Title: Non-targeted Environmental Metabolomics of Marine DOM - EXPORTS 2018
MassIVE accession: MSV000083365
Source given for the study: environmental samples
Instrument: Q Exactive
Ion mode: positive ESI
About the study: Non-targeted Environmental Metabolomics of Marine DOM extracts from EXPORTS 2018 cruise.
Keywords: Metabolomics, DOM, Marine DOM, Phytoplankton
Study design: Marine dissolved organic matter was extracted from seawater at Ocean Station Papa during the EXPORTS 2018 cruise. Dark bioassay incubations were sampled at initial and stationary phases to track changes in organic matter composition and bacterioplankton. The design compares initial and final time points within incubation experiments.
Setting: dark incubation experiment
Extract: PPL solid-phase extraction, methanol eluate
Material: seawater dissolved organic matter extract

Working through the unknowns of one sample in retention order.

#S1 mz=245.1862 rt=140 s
100.0757 100 C5H10NO+
245.1861 48 C12H25N2O3+ precursor
114.0914 31 C6H12NO+
228.1594 26 C12H22NO3+ (NH3 lost)
100.1121 17 C6H14N+
128.0706 10 C6H10NO2+
228.1242 8
132.1019 8 C6H14NO2+
200.1280 7 C10H18NO3+ (C2H7N lost)
227.1754 6 C12H23N2O2+ (H2O lost)
192.1018 5
209.1650 5 C12H21N2O+ (2 H2O lost)
111.0441 4 C6H7O2+
210.1126 3
ID: [M+H]+ of C12H24N2O3; a weak lead is N-(6-aminohexanoyl)-6-aminohexanoic acid, NCCCCCC(=O)NCCCCCC(=O)O or something close to it. (p = 0.51).
Candidates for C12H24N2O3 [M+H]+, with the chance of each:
  N-(6-aminohexanoyl)-6-aminohexanoic acid, NCCCCCC(=O)NCCCCCC(=O)O (0.37)
  not listed (0.63)

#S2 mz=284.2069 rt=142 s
239.1491 100 C10H23O6+ (C2H7N lost)
89.0598 66 C4H9O2+
133.0860 59 C6H13O3+
177.1124 9
151.0966 5 C6H15O4+
266.1028 4
195.1232 4
ID: Tentatively 3,6,9,12,15-Pentaoxaheptadecan-1-ol, CCOCCOCCOCCOCCOCCO (C12H26O6, [M+NH4]+). Likely class: Organooxygen compounds. (p = 0.54).
Candidates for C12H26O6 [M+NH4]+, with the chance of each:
  3,6,9,12,15-Pentaoxaheptadecan-1-ol, CCOCCOCCOCCOCCOCCO (0.54)
  not listed (0.46)

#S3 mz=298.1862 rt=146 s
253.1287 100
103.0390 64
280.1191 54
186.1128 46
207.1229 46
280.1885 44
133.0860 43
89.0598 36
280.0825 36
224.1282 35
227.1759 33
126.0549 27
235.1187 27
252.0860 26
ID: Composition C12H28NO7+; not identified further.

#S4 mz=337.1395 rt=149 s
337.1398 100 C16H21N2O6+ precursor
319.1286 41 C16H19N2O5+ (H2O lost)
291.1330 10 C15H19N2O4+ (CH2O2 lost)
319.0900 9
320.1148 8
301.1170 7
273.1202 6 C12H19NO6+•
293.1494 6 C15H21N2O4+ (CO2 lost)
275.1393 5 C15H19N2O3+ (CH2O3 lost)
291.0949 5
274.1060 5
305.1140 5 C15H17N2O5+ (CH4O lost)
277.1172 4
319.1658 4
ID: C16H21N2O6+; most likely C16H20N2O6 as [M+H]+. No structure assigned. (p = 0.76)

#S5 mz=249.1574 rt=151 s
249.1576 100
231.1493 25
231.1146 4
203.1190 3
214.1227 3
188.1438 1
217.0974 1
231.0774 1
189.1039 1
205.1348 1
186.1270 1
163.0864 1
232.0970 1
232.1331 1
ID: Composition C12H22N2NaO2+; not identified further. Another ion of the same compound would help confirm this.

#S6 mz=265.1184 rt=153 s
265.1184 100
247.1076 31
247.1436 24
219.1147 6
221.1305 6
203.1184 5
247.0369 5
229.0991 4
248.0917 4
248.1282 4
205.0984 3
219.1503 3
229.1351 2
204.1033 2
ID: Ion formula probably C13H17N2O4+. This scan alone may not settle the call.

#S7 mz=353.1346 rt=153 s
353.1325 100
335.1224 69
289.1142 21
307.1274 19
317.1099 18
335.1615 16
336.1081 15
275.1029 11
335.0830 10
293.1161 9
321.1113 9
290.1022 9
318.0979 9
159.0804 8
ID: Ion formula probably C16H21N2O7+.

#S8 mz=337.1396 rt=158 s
337.1391 100 C16H21N2O6+ precursor
319.1286 45 C16H19N2O5+ (H2O lost)
291.1317 11
301.1159 10
320.1151 9
319.0896 9
273.1189 8
305.1126 7 C15H17N2O5+ (CH4O lost)
319.1659 7
277.1170 7
291.0950 7
99.0441 5 C5H7O2+
275.1384 5 C15H19N2O3+ (CH2O3 lost)
274.1071 5 C15H16NO4+ (CH5NO2 lost)
ID: C16H21N2O6+; most likely C16H20N2O6 as [M+H]+. No structure assigned. (p = 0.77)

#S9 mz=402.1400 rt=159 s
367.1004 100
321.0970 53 C16H17O7+ (CH7NO3 lost)
349.0915 52 C17H17O8+ (2 H2O + NH3 lost)
339.1085 42 C16H19O8+ (CH5NO2 lost)
349.1288 39
303.0866 38 C16H15O6+ (CH9NO4 lost)
385.1094 36
367.1395 24
275.0910 24 C15H15O5+
331.0810 21 C17H15O7+ (H9NO3 lost)
303.1227 21
331.1174 19
257.0811 17 C15H13O4+
285.1119 17
ID: C17H24NO10+; most likely C17H20O10 as [M+NH4]+. No structure assigned. (p = 0.93)

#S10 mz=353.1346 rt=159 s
353.1328 100 C16H21N2O7+ precursor
335.1228 80 C16H19N2O6+ (H2O lost)
317.1105 25
289.1124 23
307.1254 22
335.1599 17
336.1093 15
243.1007 13 C15H15O3+
271.0980 13
335.0835 12
215.1058 11 C14H15O2+
318.0979 11 C16H16NO6+ (H2O + NH3 lost)
293.1133 10 C14H17N2O5+ (C2H4O2 lost)
336.1479 9
ID: Ion formula probably C16H21N2O7+. (p = 0.60)

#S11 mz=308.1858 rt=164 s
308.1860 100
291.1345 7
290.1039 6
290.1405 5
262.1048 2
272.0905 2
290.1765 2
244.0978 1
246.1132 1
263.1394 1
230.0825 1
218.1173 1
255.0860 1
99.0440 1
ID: Ion formula probably C17H26NO4+. This scan alone may not settle the call.

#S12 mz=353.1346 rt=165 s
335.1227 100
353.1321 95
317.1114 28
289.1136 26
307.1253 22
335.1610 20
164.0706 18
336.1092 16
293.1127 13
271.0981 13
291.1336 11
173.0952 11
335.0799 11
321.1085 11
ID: Losses from the precursor: NH3 to 336.1092, CH4O to 321.1085, C2H4O2 to 293.1127.

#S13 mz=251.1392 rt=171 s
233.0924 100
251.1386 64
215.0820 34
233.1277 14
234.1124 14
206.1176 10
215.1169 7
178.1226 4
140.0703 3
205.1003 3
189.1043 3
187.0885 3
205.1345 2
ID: Ion formula probably C13H19N2O3+.

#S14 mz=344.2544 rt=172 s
344.2547 100 C17H34N3O4+ precursor
118.0862 37 C5H12NO2+
100.0757 35 C5H10NO+
89.0598 33
100.1122 33 C6H14N+
133.0858 19
309.0979 17
283.1759 16
209.1646 15 C12H21N2O+
326.1248 11
263.0904 9
291.0872 9
327.1089 8
217.0866 7
ID: Ion formula probably C17H34N3O4+. (p = 0.65)

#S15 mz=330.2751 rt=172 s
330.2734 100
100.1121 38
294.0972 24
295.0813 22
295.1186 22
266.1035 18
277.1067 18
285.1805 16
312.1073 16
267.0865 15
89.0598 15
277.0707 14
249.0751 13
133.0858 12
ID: Composition C17H36N3O3+; not identified further. This scan alone may not settle the call.

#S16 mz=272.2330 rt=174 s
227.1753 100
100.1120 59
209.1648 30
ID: Candidate ion formulas, none certain: C14H30N3O2+ 0.83. If right, neutral C14H29N3O2, [M+H]+. Assuming C14H30N3O2+: peaks explained: 227.1753 C12H23N2O2+, 209.1648 C12H21N2O+, 100.1120 C6H14N+. Losses from the precursor: C2H7N to 227.1753.

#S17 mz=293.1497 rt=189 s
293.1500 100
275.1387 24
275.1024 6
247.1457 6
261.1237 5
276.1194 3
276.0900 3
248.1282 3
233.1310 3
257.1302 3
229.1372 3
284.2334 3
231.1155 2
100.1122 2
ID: Composition C15H21N2O4+; not identified further. This scan alone may not settle the call.

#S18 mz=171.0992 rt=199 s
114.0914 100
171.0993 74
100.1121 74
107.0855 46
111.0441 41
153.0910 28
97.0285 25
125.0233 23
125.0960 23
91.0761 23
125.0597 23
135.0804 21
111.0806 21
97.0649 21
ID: Fragments with one fitting formula: 125.0597 C7H9O2+, 114.0914 C6H12NO+, 111.0441 C6H7O2+, 97.0649 C6H9O+, 97.0285 C5H5O2+.

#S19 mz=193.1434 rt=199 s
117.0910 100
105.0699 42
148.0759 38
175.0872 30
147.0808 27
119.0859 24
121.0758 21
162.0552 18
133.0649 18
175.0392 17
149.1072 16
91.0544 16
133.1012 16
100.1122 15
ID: C9H21O4+; most likely C9H20O4 as [M+H]+. No structure assigned.

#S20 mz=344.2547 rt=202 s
182.1176 100 C10H16NO2+
327.1921 52
114.0914 43 C6H12NO+
100.0393 43 C4H6NO2+
309.1808 41
210.1489 36 C12H20NO2+
89.0598 33
326.2079 31
200.1281 25 C10H18NO3+
133.0859 21
100.1121 20 C6H14N+
344.2550 20 C17H34N3O4+ precursor
214.1436 20 C11H20NO3+
199.1443 15 C10H19N2O2+
ID: C17H34N3O4+; most likely C17H33N3O4 as [M+H]+. No structure assigned. This scan alone may not settle the call. (p = 0.81)

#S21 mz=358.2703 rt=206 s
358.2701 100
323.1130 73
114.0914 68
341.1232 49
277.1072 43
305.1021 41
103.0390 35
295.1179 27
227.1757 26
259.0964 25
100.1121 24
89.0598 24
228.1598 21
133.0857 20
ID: Composition C18H36N3O4+; not identified further.

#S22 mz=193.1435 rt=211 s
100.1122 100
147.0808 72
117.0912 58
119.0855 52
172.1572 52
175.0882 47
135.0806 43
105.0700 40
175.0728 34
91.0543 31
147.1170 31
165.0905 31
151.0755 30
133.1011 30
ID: Fragments with one fitting formula: 117.0912 C6H13O2+, 100.1122 C6H14N+.

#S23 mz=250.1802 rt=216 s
250.1805 100 C15H24NO2+ precursor
91.0543 45 C7H7+
158.1177 20 C8H16NO2+ (C7H8 lost)
232.0967 4
232.1322 3
232.0605 2
204.1003 2
190.0499 2
197.0803 2
215.0917 1
204.0635 1
169.0864 1
204.1371 1
233.1014 1
ID: C15H24NO2+; most likely C15H23NO2 as [M+H]+. No structure assigned. This scan alone may not settle the call. (p = 0.75)

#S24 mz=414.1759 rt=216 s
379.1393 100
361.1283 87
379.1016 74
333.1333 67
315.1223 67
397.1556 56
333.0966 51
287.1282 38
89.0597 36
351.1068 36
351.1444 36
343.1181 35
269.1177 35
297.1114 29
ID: Losses from the precursor: H2O + NH3 to 379.1393. Fragments with one fitting formula: 89.0597 C4H9O2+. Commonly read as 89.0597 (polyethylene glycol unit), though other structures fit.

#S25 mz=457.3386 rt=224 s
118.0862 100 C5H12NO2+
457.3376 53 C23H45N4O5+ precursor
100.1121 11 C6H14N+
196.1330 8 C11H18NO2+
439.3280 7 C23H43N4O4+ (H2O lost)
375.1438 7
422.1519 7
123.0803 7
357.1331 5
109.0648 5 C7H9O+
209.1652 5 C12H21N2O+
343.3054 5
361.1283 5
173.0960 4 C12H13O+
ID: C23H45N4O5+; most likely C23H44N4O5 as [M+H]+. No structure assigned. This scan alone may not settle the call. (p = 0.90)

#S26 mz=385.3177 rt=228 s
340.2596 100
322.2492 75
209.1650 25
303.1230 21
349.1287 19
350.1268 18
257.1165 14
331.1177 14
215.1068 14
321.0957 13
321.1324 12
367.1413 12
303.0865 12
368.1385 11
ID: Losses from the precursor: C2H7N to 340.2596.

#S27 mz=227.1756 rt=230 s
100.1121 100 C6H14N+
227.1754 47 C12H23N2O2+ precursor
209.1650 32 C12H21N2O+ (H2O lost)
181.0860 24
167.0703 22
149.0598 11
135.0804 7 C9H11O+ (C3H12N2O lost)
163.0753 6
121.0648 5 C8H9O+
83.0857 4 C6H11+
93.0699 3
209.0809 3
123.0805 3
95.0856 3
ID: C12H23N2O2+; most likely C12H22N2O2 as [M+H]+. No structure assigned. (p = 0.77)

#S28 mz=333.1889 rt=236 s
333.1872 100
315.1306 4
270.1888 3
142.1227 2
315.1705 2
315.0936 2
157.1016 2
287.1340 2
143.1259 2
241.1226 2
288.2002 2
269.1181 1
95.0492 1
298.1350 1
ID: Ion formula probably C14H30NaO7+. Another ion of the same compound would help confirm this.

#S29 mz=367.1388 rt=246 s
367.1399 100 C18H23O8+ precursor
349.1307 67
303.1238 47 C17H19O5+ (CH2O2 + H2O lost)
331.1185 40 C18H19O6+ (2 H2O lost)
285.1125 38 C17H17O4+ (CH6O4 lost)
257.1169 37 C16H17O3+
321.1359 35
215.1070 32 C14H15O2+
229.1226 32 C15H17O2+
275.1285 26 C16H19O4+ (C2H4O4 lost)
243.1019 23 C15H15O3+
335.1218 23
173.0961 23 C12H13O+
201.0913 22 C13H13O2+
ID: C18H23O8+; most likely C18H22O8 as [M+H]+. No structure assigned. (p = 0.88)
